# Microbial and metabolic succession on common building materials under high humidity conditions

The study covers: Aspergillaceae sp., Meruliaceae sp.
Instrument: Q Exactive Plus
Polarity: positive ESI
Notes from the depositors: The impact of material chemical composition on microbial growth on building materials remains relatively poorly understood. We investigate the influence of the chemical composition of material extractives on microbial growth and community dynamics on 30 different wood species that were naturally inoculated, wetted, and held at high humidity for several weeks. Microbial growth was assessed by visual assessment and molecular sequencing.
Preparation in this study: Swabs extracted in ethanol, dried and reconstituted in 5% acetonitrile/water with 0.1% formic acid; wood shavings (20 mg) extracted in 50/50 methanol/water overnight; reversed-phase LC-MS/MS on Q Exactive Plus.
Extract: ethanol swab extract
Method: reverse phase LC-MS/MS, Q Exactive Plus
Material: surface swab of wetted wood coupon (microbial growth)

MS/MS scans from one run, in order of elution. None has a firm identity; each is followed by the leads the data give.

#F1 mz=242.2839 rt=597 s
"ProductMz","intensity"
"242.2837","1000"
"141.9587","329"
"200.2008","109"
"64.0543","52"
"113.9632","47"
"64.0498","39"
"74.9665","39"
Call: The ion is C16H36N+.

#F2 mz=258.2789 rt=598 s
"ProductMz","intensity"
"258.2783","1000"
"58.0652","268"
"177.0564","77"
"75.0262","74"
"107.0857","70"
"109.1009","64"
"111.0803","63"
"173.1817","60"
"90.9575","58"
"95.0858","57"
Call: Best ion formula, uncertain: C16H36NO+.

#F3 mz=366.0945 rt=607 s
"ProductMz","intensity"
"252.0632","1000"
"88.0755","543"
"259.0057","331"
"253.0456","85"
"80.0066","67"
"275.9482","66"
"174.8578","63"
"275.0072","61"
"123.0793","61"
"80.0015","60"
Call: Likely formula C18H17NO6 ([M+Na]+, ion C18H17NNaO6+). Another ion of the same compound would help confirm this. Estimated probability 0.80.
Peaks: m/z 88.0755 C4H10NO+; m/z 252.0632 C13H11NNaO3+

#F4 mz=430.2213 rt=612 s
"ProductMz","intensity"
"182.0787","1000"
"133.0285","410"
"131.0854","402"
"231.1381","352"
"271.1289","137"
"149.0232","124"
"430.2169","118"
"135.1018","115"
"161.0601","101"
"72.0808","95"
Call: Tentatively Berkedrimane B, CC(=O)NC(C(=O)OC1CCC(C)(C)C2CC=C3C(=O)OCC3(O)C12C)C(C)C or a related isomer (C22H33NO6, [M+Na]+). Estimated probability 0.59.
Chance of each structure for C22H33NO6 [M+Na]+: Berkedrimane B, CC(=O)NC(C(=O)OC1CCC(C)(C)C2CC=C3C(=O)OCC3(O)C12C)C(C)C: 0.47; Minioluteumide E, CC(=O)NC(C(=O)OC1CC2C(C)(C)CCC(O)C2(C)C2=C1C(=O)OC2)C(C)C: 0.10; Minioluteumide D, CC(=O)NC(C(=O)OC1CCC(C)(C)C2CC(O)C3=C(COC3=O)C12C)C(C)C: 0.05; none of these: 0.38
Peaks: m/z 72.0808 C4H10N+; m/z 131.0854 C10H11+; m/z 133.0285 C8H5O2+; m/z 135.1018 C6H15O3+; m/z 149.0232 C8H5O3+; m/z 161.0601 C10H9O2+; m/z 182.0787 C7H13NNaO3+; m/z 231.1381 C15H19O2+; m/z 430.2169 precursor

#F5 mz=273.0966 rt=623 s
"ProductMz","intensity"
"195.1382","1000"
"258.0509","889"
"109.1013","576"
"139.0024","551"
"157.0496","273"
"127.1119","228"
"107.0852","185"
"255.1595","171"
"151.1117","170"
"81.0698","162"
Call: The ion is C12H17O7+. This scan alone may not settle the call. Estimated probability 0.93.
Chance of each structure: C=CCOC(=O)CC(O)(CC(=O)OCC=C)C(=O)O as [M+H]+: 0.15; CCOC(=O)CC(O)(CC(=O)OC(C)=O)C(=O)OCC as [M+H-H2O]+: 0.04; none of these: 0.81
Peaks: m/z 81.0698 C6H9+; m/z 107.0852 C8H11+; m/z 109.1013 C8H13+; m/z 127.1119 C8H15O+; m/z 151.1117 C10H15O+; m/z 157.0496 C7H9O4+

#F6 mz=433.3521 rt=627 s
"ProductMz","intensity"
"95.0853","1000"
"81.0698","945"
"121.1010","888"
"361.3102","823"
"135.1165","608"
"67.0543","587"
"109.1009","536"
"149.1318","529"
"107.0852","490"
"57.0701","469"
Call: Likely formula C24H48O6 ([M+H]+, ion C24H49O6+). Estimated probability 0.75.
Chance of each structure for C24H48O6 [M+H]+: CCCCCCCC(O)C(O)CCC(O)C(O)CCCCCCCCCCC(=O)O (in silico): 0.06; Tetrasclerol F, CCCCCCCCCC(O)C(O)CCC(O)C(O)CCCCCCCCC(=O)O: 0.04; none of these: 0.90
Peaks: m/z 57.0701 C4H9+; m/z 67.0543 C5H7+; m/z 81.0698 C6H9+; m/z 95.0853 C7H11+; m/z 107.0852 C8H11+; m/z 109.1009 C8H13+; m/z 121.1010 C9H13+; m/z 135.1165 C10H15+; m/z 149.1318 C11H17+; m/z 361.3102 C24H41O2+ (loss of H8O4)

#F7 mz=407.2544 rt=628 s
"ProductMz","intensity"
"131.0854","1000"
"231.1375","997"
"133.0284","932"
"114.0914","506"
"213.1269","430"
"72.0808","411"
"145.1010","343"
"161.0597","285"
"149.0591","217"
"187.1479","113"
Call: [M+NH4]+ of C22H31NO5; best candidate, uncertain: Purpuride D, CC(=O)NC(C(=O)OC1CCC(C)(C)C2C=CC3=C(COC3=O)C12C)C(C)C. Estimated probability 0.65.
Chance of each structure for C22H31NO5 [M+NH4]+: Purpuride D, CC(=O)NC(C(=O)OC1CCC(C)(C)C2C=CC3=C(COC3=O)C12C)C(C)C: 0.65; none of these: 0.35
Peaks: m/z 72.0808 C4H10N+; m/z 114.0914 C6H12NO+; m/z 131.0854 C10H11+; m/z 133.0284 C8H5O2+; m/z 145.1010 C11H13+; m/z 149.0591 C9H9O2+; m/z 161.0597 C10H9O2+; m/z 187.1479 C14H19+; m/z 213.1269 C15H17O+; m/z 231.1375 C15H19O2+

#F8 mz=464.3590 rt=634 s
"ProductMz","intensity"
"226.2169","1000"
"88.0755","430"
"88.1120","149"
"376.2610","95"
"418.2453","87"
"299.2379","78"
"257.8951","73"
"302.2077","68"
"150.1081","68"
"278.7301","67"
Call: Formula candidates: C24H50NO7+ (score 0.12, explains 58%). Fragments with one fitting formula: 88.1120 C5H14N+, 88.0755 C4H10NO+.

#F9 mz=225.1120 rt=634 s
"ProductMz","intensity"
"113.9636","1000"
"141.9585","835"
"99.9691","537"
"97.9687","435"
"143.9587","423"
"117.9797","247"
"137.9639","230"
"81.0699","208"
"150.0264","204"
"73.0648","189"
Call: Best ion formula, uncertain: C12H17O4+. This spectrum alone may not be enough to confirm it. Much of the strong signal is not assigned to this ion.

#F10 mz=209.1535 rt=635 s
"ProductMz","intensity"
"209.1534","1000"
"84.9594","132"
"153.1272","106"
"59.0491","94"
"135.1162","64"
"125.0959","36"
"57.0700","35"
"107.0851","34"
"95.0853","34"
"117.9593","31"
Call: Best ion formula, uncertain: C13H21O2+. Estimated probability 0.51.
Peaks: m/z 57.0700 C4H9+; m/z 59.0491 C3H7O+; m/z 95.0853 C7H11+; m/z 107.0851 C8H11+; m/z 125.0959 C8H13O+ (loss of C5H8O); m/z 135.1162 C10H15+ (loss of C3H6O2); m/z 153.1272 C10H17O+ (loss of C3H4O); m/z 209.1534 precursor

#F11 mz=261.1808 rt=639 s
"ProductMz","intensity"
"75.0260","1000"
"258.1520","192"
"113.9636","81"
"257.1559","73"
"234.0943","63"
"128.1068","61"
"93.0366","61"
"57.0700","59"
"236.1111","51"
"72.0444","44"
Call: Fragments with one fitting formula: 128.1068 C7H14NO+, 57.0700 C4H9+.

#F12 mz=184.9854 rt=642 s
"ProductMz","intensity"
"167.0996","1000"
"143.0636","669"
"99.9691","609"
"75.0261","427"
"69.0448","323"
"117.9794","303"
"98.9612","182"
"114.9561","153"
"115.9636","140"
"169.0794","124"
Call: No annotation.

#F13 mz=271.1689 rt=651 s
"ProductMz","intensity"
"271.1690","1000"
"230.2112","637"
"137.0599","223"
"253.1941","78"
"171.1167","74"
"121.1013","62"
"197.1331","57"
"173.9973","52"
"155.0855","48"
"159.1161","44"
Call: Fragments with one fitting formula: 171.1167 C13H15+, 159.1161 C12H15+, 155.0855 C12H11+, 137.0599 C8H9O2+, 121.1013 C9H13+.

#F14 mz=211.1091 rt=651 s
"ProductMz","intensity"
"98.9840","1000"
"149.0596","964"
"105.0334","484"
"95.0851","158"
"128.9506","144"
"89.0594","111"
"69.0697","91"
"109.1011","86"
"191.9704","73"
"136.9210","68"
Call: Likely formula C8H19O4P ([M+H]+, ion C8H20O4P+).

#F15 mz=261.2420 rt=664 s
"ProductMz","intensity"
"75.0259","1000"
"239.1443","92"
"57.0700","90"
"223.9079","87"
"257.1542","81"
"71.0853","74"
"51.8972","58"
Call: Fragments with one fitting formula: 71.0853 C5H11+, 57.0700 C4H9+.

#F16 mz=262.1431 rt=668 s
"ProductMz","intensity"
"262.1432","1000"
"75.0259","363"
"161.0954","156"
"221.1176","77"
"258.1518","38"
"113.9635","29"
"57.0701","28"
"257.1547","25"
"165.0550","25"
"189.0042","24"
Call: Fragments with one fitting formula: 57.0701 C4H9+.

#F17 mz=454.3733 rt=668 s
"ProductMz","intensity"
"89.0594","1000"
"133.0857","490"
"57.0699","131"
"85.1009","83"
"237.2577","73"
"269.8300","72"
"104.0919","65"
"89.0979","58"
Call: Tentatively CCCCCCCCCCCOCCOCCOCCOCCOCCOCCO or a related isomer (C23H48O7, [M+NH4]+). Estimated probability 0.63.
Chance of each structure for C23H48O7 [M+NH4]+: CCCCCCCCCCCOCCOCCOCCOCCOCCOCCO: 0.63; none of these: 0.37
Peaks: m/z 57.0699 C4H9+; m/z 85.1009 C6H13+; m/z 89.0594 C4H9O2+; m/z 133.0857 C6H13O3+; m/z 237.2577 C17H33+

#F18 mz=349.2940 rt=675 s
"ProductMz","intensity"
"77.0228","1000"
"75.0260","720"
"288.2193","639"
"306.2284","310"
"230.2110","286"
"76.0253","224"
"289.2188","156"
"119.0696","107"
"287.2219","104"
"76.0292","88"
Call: Fragments with one fitting formula: 119.0696 C5H11O3+, 77.0228 C2H5O3+.

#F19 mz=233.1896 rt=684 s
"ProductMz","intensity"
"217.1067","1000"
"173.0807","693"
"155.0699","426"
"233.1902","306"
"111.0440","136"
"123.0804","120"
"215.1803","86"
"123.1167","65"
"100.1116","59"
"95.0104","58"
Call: Fragments with one fitting formula: 123.1167 C9H15+, 123.0804 C8H11O+.

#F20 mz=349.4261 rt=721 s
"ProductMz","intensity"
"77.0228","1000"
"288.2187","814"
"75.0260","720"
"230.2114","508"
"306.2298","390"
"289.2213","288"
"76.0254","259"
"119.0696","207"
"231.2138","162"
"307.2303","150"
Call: Fragments with one fitting formula: 119.0696 C5H11O3+, 77.0228 C2H5O3+.

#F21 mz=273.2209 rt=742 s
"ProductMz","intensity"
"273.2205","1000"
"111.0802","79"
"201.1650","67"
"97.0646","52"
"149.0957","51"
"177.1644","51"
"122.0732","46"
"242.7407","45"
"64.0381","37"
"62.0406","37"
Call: Best ion formula, uncertain: C19H29O+. Estimated probability 0.69.
Peaks: m/z 97.0646 C6H9O+; m/z 111.0802 C7H11O+; m/z 122.0732 C8H10O+•; m/z 149.0957 C10H13O+; m/z 177.1644 C13H21+ (loss of C6H8O); m/z 273.2205 precursor

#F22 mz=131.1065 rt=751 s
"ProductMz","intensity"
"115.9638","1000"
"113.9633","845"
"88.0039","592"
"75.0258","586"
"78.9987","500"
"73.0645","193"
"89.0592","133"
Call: Best ion formula, uncertain: C7H15O2+. Another ion of the same compound would help confirm this. Much of the strong signal is not assigned to this ion.

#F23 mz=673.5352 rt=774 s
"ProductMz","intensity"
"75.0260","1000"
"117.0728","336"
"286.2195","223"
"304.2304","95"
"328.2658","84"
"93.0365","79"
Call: Formula candidates: C41H73N2O3S+ (score 0.09, explains 90%).

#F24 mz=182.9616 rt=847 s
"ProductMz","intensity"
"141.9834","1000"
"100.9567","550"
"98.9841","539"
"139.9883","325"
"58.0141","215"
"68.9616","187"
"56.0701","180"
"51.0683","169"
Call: Reads as inorganic or metal-containing ion. Estimated probability 0.65.

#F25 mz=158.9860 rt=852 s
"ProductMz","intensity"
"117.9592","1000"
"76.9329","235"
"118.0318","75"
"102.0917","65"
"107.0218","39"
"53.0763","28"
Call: Reads as inorganic or metal-containing ion. Estimated probability 0.80.

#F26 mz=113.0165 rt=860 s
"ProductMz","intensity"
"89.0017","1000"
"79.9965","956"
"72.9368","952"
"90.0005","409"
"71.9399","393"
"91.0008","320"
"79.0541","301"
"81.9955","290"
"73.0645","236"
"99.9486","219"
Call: No annotation.
